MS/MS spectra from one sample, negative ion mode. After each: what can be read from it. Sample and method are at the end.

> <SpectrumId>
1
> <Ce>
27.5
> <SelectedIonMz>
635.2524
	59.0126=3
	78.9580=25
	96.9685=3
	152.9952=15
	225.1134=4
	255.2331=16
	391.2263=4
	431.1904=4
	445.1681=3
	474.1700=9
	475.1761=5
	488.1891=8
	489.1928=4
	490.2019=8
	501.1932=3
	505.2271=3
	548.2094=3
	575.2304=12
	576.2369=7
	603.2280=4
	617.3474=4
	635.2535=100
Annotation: Losses from the precursor: CH4O to 603.2280. The ion is C36H35N4O7-. Class: Tetrapyrroles and derivatives. (p = 0.93).

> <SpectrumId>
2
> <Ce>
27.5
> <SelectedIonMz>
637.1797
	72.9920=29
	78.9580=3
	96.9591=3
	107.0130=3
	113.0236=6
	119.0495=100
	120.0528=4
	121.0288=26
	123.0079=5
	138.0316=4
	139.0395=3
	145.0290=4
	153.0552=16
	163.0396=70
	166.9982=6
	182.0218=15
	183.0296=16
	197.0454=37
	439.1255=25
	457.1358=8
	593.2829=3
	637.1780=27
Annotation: Best ion formula, uncertain: C29H33O16-. (p = 0.57).

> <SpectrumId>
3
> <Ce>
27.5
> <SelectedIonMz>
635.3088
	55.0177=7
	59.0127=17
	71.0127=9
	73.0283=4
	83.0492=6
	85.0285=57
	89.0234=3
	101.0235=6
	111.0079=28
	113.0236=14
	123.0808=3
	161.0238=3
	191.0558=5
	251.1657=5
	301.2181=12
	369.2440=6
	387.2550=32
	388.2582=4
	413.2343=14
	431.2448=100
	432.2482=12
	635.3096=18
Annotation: Best ion formula, uncertain: C34H43N4O8-. (p = 0.57).

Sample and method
Organism listed for the study: Solidago canadensis
Acquired on: Q Exactive
Project: Reference metabolome of Solidago canadensis, several tissues, redundant spectra removed
